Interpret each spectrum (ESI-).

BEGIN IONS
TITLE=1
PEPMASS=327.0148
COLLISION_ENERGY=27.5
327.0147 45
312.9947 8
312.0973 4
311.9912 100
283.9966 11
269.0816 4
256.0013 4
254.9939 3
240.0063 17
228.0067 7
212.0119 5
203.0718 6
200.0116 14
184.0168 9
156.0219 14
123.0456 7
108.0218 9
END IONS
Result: [M-H]- of C16H8O8; a weak lead is COc1c(O)cc2c(=O)oc3c4c(cc5c(=O)oc1c2c35)OCO4 or something close to it.
Candidates for C16H8O8 [M-H]-, with the chance of each: COc1c(O)cc2c(=O)oc3c4c(cc5c(=O)oc1c2c35)OCO4, p=0.24; COc1cc2c(=O)oc3c4c(cc5c(=O)oc(c1O)c2c35)OCO4, p=0.11; COc1c(O)cc2c(=O)oc3cc4c(c5c(=O)oc1c2c35)OCO4, p=0.08; not listed, p=0.57

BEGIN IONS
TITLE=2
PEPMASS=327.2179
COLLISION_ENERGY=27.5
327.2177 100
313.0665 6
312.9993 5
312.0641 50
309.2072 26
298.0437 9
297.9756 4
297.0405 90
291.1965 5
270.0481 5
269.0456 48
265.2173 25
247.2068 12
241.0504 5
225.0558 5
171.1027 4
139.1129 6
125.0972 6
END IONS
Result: C18H31O5-; most likely C18H32O5 as [M-H]-. No structure assigned.

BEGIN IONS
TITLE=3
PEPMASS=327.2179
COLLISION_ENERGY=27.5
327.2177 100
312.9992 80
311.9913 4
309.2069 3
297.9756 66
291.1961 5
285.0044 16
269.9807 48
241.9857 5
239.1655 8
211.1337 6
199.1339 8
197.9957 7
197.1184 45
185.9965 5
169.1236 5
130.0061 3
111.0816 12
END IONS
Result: C18H31O5-; most likely C18H32O5 as [M-H]-. No structure assigned. Some main peaks are unassigned, so the spectrum may be mixed.

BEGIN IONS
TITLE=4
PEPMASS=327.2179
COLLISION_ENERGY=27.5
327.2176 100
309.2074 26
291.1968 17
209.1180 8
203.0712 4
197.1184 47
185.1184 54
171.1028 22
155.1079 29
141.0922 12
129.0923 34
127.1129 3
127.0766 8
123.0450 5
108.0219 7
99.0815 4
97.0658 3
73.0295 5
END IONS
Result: A weak lead: FA 18:2;O3, C18H32O5, [M-H]-.
Peak formulas, by exact mass: 73.0295 C3H5O2-; 97.0658 C6H9O-; 99.0815 C6H11O-; 108.0219 C6H4O2-•; 123.0450 C7H7O2-; 127.0766 C7H11O2-; 127.1129 C8H15O-; 129.0923 C7H13O2-; 141.0922 C8H13O2-; 155.1079 C9H15O2-; 171.1028 C9H15O3-; 185.1184 C10H17O3-; 197.1184 C11H17O3-; 209.1180 C12H17O3-; 291.1968 C18H27O3-; 309.2074 C18H29O4-; 327.2176 precursor

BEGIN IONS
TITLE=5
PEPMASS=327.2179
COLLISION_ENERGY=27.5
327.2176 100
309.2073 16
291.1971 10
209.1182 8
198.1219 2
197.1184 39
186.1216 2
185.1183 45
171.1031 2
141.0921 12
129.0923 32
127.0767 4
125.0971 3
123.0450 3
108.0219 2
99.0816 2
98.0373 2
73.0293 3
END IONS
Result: A weak lead: FA 18:2;O3, C18H32O5, [M-H]-.
Peak formulas, by exact mass: 73.0293 C3H5O2-; 99.0816 C6H11O-; 123.0450 C7H7O2-; 125.0971 C8H13O-; 127.0767 C7H11O2-; 129.0923 C7H13O2-; 141.0921 C8H13O2-; 171.1031 C9H15O3-; 185.1183 C10H17O3-; 197.1184 C11H17O3-; 209.1182 C12H17O3-; 291.1971 C18H27O3-; 309.2073 C18H29O4-; 327.2176 precursor

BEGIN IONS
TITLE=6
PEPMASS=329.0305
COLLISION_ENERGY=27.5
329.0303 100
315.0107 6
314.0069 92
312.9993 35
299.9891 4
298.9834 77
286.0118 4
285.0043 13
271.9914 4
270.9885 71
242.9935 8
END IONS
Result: [M-H]- of C16H10O8; a weak lead is 3,4'-Di-O-methylellagic acid, COc1cc2c(=O)oc3c(OC)c(O)cc4c(=O)oc(c1O)c2c34 or something close to it.
Candidates for C16H10O8 [M-H]-, with the chance of each: COc1c(O)cc2c(=O)oc3c(OC)c(O)cc4c(=O)oc1c2c34, p=0.08; 3,4'-Di-O-methylellagic acid, COc1cc2c(=O)oc3c(OC)c(O)cc4c(=O)oc(c1O)c2c34, p=0.07; 2,3-Di-O-methylellagic acid, COc1cc2c(=O)oc3c(O)c(O)cc4c(=O)oc(c1OC)c2c34, p=0.06; 4,4'-Di-O-methylellagic acid, COc1cc2c(=O)oc3c(O)c(OC)cc4c(=O)oc(c1O)c2c34, p=0.03; not listed, p=0.76

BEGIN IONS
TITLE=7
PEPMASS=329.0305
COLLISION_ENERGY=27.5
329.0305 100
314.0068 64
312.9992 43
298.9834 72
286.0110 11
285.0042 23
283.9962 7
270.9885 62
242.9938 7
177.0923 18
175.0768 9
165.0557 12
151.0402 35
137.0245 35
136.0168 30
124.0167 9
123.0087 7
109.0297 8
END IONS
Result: [M-H]- of C16H10O8; a weak lead is 3,4'-Di-O-methylellagic acid, COc1cc2c(=O)oc3c(OC)c(O)cc4c(=O)oc(c1O)c2c34 or something close to it.
Peak formulas, by exact mass: 124.0167 C6H4O3-•; 136.0168 C7H4O3-•; 329.0305 precursor
Candidates for C16H10O8 [M-H]-, with the chance of each: COc1c(O)cc2c(=O)oc3c(OC)c(O)cc4c(=O)oc1c2c34, p=0.08; 3,4'-Di-O-methylellagic acid, COc1cc2c(=O)oc3c(OC)c(O)cc4c(=O)oc(c1O)c2c34, p=0.07; 2,3-Di-O-methylellagic acid, COc1cc2c(=O)oc3c(O)c(O)cc4c(=O)oc(c1OC)c2c34, p=0.06; 4,4'-Di-O-methylellagic acid, COc1cc2c(=O)oc3c(O)c(OC)cc4c(=O)oc(c1O)c2c34, p=0.03; not listed, p=0.76

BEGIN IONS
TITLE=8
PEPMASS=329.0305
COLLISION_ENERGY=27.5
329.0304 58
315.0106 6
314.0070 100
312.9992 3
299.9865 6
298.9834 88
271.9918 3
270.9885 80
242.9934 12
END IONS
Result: [M-H]- of C16H10O8; a weak lead is 3,4'-Di-O-methylellagic acid, COc1cc2c(=O)oc3c(OC)c(O)cc4c(=O)oc(c1O)c2c34 or something close to it.
Candidates for C16H10O8 [M-H]-, with the chance of each: COc1c(O)cc2c(=O)oc3c(OC)c(O)cc4c(=O)oc1c2c34, p=0.08; 3,4'-Di-O-methylellagic acid, COc1cc2c(=O)oc3c(OC)c(O)cc4c(=O)oc(c1O)c2c34, p=0.07; 2,3-Di-O-methylellagic acid, COc1cc2c(=O)oc3c(O)c(O)cc4c(=O)oc(c1OC)c2c34, p=0.06; 4,4'-Di-O-methylellagic acid, COc1cc2c(=O)oc3c(O)c(OC)cc4c(=O)oc(c1O)c2c34, p=0.03; not listed, p=0.76

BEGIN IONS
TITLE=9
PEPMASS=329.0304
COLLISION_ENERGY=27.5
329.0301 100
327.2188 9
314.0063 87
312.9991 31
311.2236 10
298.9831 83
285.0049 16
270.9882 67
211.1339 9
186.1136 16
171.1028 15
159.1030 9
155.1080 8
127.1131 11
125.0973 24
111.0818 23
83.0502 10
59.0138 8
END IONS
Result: [M-H]- of C16H10O8; a weak lead is 3,4'-Di-O-methylellagic acid, COc1cc2c(=O)oc3c(OC)c(O)cc4c(=O)oc(c1O)c2c34 or something close to it.
Candidates for C16H10O8 [M-H]-, with the chance of each: COc1c(O)cc2c(=O)oc3c(OC)c(O)cc4c(=O)oc1c2c34, p=0.08; 3,4'-Di-O-methylellagic acid, COc1cc2c(=O)oc3c(OC)c(O)cc4c(=O)oc(c1O)c2c34, p=0.07; 2,3-Di-O-methylellagic acid, COc1cc2c(=O)oc3c(O)c(O)cc4c(=O)oc(c1OC)c2c34, p=0.06; 4,4'-Di-O-methylellagic acid, COc1cc2c(=O)oc3c(O)c(OC)cc4c(=O)oc(c1O)c2c34, p=0.03; not listed, p=0.76

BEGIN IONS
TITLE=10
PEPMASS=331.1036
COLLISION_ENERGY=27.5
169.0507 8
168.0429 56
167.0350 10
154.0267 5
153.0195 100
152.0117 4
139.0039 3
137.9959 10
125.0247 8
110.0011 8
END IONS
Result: [M-H]- of C14H20O9; a weak lead is Koaburaside, COc1cc(OC2OC(CO)C(O)C(O)C2O)cc(OC)c1O or something close to it. Class: Organooxygen compounds.
Peak formulas, by exact mass: 125.0247 C6H5O3-; 153.0195 C7H5O4-; 167.0350 C8H7O4-; 168.0429 C8H8O4-•; 169.0507 C8H9O4-
Candidates for C14H20O9 [M-H]-, with the chance of each: Koaburaside, COc1cc(OC2OC(CO)C(O)C(O)C2O)cc(OC)c1O, p=0.41; Leonuriside A, COc1cc(O)cc(OC)c1OC1OC(CO)C(O)C(O)C1O, p=0.07; not listed, p=0.52

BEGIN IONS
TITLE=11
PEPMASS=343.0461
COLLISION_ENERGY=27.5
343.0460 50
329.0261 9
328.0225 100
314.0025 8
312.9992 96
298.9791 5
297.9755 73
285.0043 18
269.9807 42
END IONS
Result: [M-H]- of C17H12O8; best candidate, uncertain: COc1cc2c(=O)oc3c(OC)c(O)cc4c(=O)oc(c1OC)c2c34.
Candidates for C17H12O8 [M-H]-, with the chance of each: COc1cc2c(=O)oc3c(OC)c(O)cc4c(=O)oc(c1OC)c2c34, p=0.60; COc1cc2oc(=O)c3c(OC)c(O)cc4oc(=O)c(c1OC)c2c43, p=0.06; COc1c(OC)c2oc(=O)c3cc(O)c(O)c4oc(=O)c(c1C)c2c43, p=0.05; COc1cc2c(=O)oc3c(OC)c(OC)cc4c(=O)oc(c1O)c2c34, p=0.03; not listed, p=0.26

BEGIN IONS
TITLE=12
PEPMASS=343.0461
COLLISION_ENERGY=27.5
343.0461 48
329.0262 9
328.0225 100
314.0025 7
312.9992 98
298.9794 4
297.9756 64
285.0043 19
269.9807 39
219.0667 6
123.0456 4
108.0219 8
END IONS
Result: [M-H]- of C17H12O8; best candidate, uncertain: COc1cc2c(=O)oc3c(OC)c(O)cc4c(=O)oc(c1OC)c2c34.
Candidates for C17H12O8 [M-H]-, with the chance of each: COc1cc2c(=O)oc3c(OC)c(O)cc4c(=O)oc(c1OC)c2c34, p=0.60; COc1cc2oc(=O)c3c(OC)c(O)cc4oc(=O)c(c1OC)c2c43, p=0.06; COc1c(OC)c2oc(=O)c3cc(O)c(O)c4oc(=O)c(c1C)c2c43, p=0.05; COc1cc2c(=O)oc3c(OC)c(OC)cc4c(=O)oc(c1O)c2c34, p=0.03; not listed, p=0.26

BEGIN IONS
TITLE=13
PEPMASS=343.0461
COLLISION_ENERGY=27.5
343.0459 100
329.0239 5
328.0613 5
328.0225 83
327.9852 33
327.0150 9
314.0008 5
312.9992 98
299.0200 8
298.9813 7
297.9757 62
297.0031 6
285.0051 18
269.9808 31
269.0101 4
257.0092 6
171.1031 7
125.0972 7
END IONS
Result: [M-H]- of C17H12O8; best candidate, uncertain: COc1cc2c(=O)oc3c(OC)c(O)cc4c(=O)oc(c1OC)c2c34. Class: Tannins.
Candidates for C17H12O8 [M-H]-, with the chance of each: COc1cc2c(=O)oc3c(OC)c(O)cc4c(=O)oc(c1OC)c2c34, p=0.57; COc1cc2oc(=O)c3c(OC)c(O)cc4oc(=O)c(c1OC)c2c43, p=0.06; COc1c(OC)c2oc(=O)c3cc(O)c(O)c4oc(=O)c(c1C)c2c43, p=0.05; COc1cc2c(=O)oc3c(OC)c(OC)cc4c(=O)oc(c1O)c2c34, p=0.03; not listed, p=0.29

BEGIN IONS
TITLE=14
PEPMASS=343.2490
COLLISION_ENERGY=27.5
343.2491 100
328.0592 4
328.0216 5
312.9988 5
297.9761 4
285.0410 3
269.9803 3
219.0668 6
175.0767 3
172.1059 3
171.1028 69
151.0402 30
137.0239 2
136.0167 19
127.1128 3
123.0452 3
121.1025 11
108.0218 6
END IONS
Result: Likely the lipid FA 19:1;O3 (C19H36O5, [M-H]-).
Peak formulas, by exact mass: 121.1025 C9H13-; 123.0452 C7H7O2-; 151.0402 C8H7O3-; 171.1028 C9H15O3-; 175.0767 C11H11O2-; 343.2491 precursor

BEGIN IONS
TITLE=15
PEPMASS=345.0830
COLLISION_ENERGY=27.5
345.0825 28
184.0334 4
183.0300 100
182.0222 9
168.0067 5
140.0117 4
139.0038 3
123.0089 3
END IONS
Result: [M-H]- of C14H18O10; a weak lead is COC(=O)c1cc(O)c(O)c(OC2OC(CO)C(O)C(O)C2O)c1 or something close to it.
Peak formulas, by exact mass: 183.0300 C8H7O5-; 345.0825 precursor

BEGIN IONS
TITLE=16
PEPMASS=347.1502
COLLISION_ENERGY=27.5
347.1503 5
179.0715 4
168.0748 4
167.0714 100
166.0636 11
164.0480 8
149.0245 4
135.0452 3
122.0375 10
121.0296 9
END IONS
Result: [M-H]- of C19H24O6; a weak lead is COc1cc(CC(CO)Oc2ccc(CCCO)cc2O)ccc1O or something close to it.
Peak formulas, by exact mass: 121.0296 C7H5O2-; 166.0636 C9H10O3-•; 167.0714 C9H11O3-; 179.0715 C10H11O3-; 347.1503 precursor
Candidates for C19H24O6 [M-H]-, with the chance of each: COc1cc(CC(CO)Oc2ccc(CCCO)cc2O)ccc1O, p=0.41; not listed, p=0.59

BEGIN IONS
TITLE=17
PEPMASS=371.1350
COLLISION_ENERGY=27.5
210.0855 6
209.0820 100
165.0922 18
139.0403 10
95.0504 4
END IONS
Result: [M-H]- of C17H24O9; a weak lead is 1-[(3-methylbutanoyl)phloroglucinyl]-glucopyranoside, CC(C)CC(=O)c1c(O)cc(O)cc1OC1OC(CO)C(O)C(O)C1O or something close to it.
Peak formulas, by exact mass: 139.0403 C7H7O3-; 165.0922 C10H13O2-; 209.0820 C11H13O4-
Candidates for C17H24O9 [M-H]-, with the chance of each: 1-[(pentanoyl)-phloroglucinyl]-glucopyranoside, CCCCC(=O)c1c(O)cc(O)cc1OC1OC(CO)C(O)C(O)C1O, p=0.06; 1-[(3-methylbutanoyl)phloroglucinyl]-glucopyranoside, CC(C)CC(=O)c1c(O)cc(O)cc1OC1OC(CO)C(O)C(O)C1O, p=0.04; not listed, p=0.90

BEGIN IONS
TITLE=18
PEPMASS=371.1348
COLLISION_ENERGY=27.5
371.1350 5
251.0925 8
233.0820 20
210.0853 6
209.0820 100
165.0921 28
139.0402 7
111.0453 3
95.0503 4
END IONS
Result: [M-H]- of C17H24O9; a weak lead is 1-[(3-methylbutanoyl)phloroglucinyl]-glucopyranoside, CC(C)CC(=O)c1c(O)cc(O)cc1OC1OC(CO)C(O)C(O)C1O or something close to it.
Peak formulas, by exact mass: 95.0503 C6H7O-; 139.0402 C7H7O3-; 165.0921 C10H13O2-; 209.0820 C11H13O4-; 233.0820 C13H13O4-; 251.0925 C13H15O5-; 371.1350 precursor
Candidates for C17H24O9 [M-H]-, with the chance of each: 1-[(pentanoyl)-phloroglucinyl]-glucopyranoside, CCCCC(=O)c1c(O)cc(O)cc1OC1OC(CO)C(O)C(O)C1O, p=0.06; 1-[(3-methylbutanoyl)phloroglucinyl]-glucopyranoside, CC(C)CC(=O)c1c(O)cc(O)cc1OC1OC(CO)C(O)C(O)C1O, p=0.04; not listed, p=0.90

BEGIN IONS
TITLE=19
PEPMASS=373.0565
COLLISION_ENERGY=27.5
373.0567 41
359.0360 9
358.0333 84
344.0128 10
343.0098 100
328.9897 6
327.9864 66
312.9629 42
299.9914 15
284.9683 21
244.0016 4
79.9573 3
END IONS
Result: [M-H]- of C18H14O9; a weak lead is COc1cc2c(=O)oc3c(OC)c(OC)c(O)c4c(=O)oc(c1OC)c2c34 or something close to it.
Peak formulas, by exact mass: 358.0333 C17H10O9-•; 373.0567 precursor
Candidates for C18H14O9 [M-H]-, with the chance of each: COc1cc2c(=O)oc3c(OC)c(OC)c(O)c4c(=O)oc(c1OC)c2c34, p=0.07; COc1c(OC)c2oc(=O)c3cc(O)c(OC)c4oc(=O)c(c1OC)c2c43 (in silico), p=0.03; not listed, p=0.90

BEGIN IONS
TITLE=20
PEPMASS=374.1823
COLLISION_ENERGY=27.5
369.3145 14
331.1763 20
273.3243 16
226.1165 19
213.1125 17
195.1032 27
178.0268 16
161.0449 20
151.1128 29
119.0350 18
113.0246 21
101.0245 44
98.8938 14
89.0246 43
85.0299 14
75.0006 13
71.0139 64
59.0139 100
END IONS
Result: Best ion formula, uncertain: C17H28NO8-.
Peak formulas, by exact mass: 59.0139 C2H3O2-; 71.0139 C3H3O2-; 85.0299 C4H5O2-; 89.0246 C3H5O3-; 101.0245 C4H5O3-; 113.0246 C5H5O3-; 119.0350 C4H7O4-; 151.1128 C10H15O-; 161.0449 C6H9O5-; 178.0268 C9H6O4-•; 195.1032 C11H15O3-; 331.1763 C16H27O7-

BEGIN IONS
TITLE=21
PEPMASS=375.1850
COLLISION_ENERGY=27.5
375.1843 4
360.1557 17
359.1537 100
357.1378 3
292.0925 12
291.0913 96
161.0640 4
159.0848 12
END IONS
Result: Tentative formulas, best first: C18H31O6S- (score 0.20, explains 75%).

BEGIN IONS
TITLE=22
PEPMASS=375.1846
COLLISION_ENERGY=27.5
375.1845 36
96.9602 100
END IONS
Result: Best ion formula, uncertain: C18H31O6S-.
Peak formulas, by exact mass: 96.9602 HO4S-; 375.1845 precursor

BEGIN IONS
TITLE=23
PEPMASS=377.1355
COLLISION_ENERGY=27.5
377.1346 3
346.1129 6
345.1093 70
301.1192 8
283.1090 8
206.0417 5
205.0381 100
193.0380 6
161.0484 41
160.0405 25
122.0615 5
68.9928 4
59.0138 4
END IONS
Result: C18H21N2O7-; most likely C18H22N2O7 as [M-H]-. No structure assigned.
Peak formulas, by exact mass: 59.0138 C2H3O2-; 122.0615 C7H8NO-; 160.0405 C9H6NO2-; 161.0484 C9H7NO2-•; 205.0381 C10H7NO4-•; 283.1090 C16H15N2O3-; 301.1192 C16H17N2O4-; 345.1093 C17H17N2O6-; 377.1346 precursor

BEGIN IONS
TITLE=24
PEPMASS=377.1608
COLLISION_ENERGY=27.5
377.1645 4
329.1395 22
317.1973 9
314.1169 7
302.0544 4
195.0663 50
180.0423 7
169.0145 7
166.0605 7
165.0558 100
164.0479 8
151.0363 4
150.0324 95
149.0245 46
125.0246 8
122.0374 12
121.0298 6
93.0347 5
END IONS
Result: [M-H]- of C20H26O7; best candidate, uncertain: 4,7,9,9'-Tetrahydroxy-3,3'-dimethoxy-8-O-4'-neolignan, COc1cc(C(O)C(CO)Oc2ccc(CCCO)cc2OC)ccc1O.
Peak formulas, by exact mass: 93.0347 C6H5O-; 121.0298 C7H5O2-; 122.0374 C7H6O2-•; 125.0246 C6H5O3-; 149.0245 C8H5O3-; 150.0324 C8H6O3-•; 165.0558 C9H9O3-; 169.0145 C7H5O5-; 195.0663 C10H11O4-; 329.1395 C19H21O5-; 377.1645 precursor
Candidates for C20H26O7 [M-H]-, with the chance of each: 4,7,9,9'-Tetrahydroxy-3,3'-dimethoxy-8-O-4'-neolignan, COc1cc(C(O)C(CO)Oc2ccc(CCCO)cc2OC)ccc1O, p=0.51; not listed, p=0.49

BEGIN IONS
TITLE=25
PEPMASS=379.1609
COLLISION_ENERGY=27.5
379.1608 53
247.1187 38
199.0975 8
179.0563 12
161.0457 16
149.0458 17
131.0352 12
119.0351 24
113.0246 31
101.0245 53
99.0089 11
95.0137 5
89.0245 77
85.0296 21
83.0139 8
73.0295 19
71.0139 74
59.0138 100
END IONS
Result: [M-H]- of C16H28O10; a weak lead is 3-Methyl-3-butenyl apiosyl-(1->6)-glucoside, C=C(C)CCOC1OC(COC2OCC(O)(CO)C2O)C(O)C(O)C1O or something close to it.
Peak formulas, by exact mass: 59.0138 C2H3O2-; 71.0139 C3H3O2-; 73.0295 C3H5O2-; 83.0139 C4H3O2-; 85.0296 C4H5O2-; 89.0245 C3H5O3-; 95.0137 C5H3O2-; 99.0089 C4H3O3-; 101.0245 C4H5O3-; 113.0246 C5H5O3-; 119.0351 C4H7O4-; 131.0352 C5H7O4-; 149.0458 C5H9O5-; 161.0457 C6H9O5-; 179.0563 C6H11O6-; 199.0975 C10H15O4-; 247.1187 C11H19O6-; 379.1608 precursor
Candidates for C16H28O10 [M-H]-, with the chance of each: 3-Methyl-3-butenyl apiosyl-(1->6)-glucoside, C=C(C)CCOC1OC(COC2OCC(O)(CO)C2O)C(O)C(O)C1O, p=0.10; not listed, p=0.90

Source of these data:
Species named by the depositors: Callistemon rigidus
Instrument: Q Exactive
Project: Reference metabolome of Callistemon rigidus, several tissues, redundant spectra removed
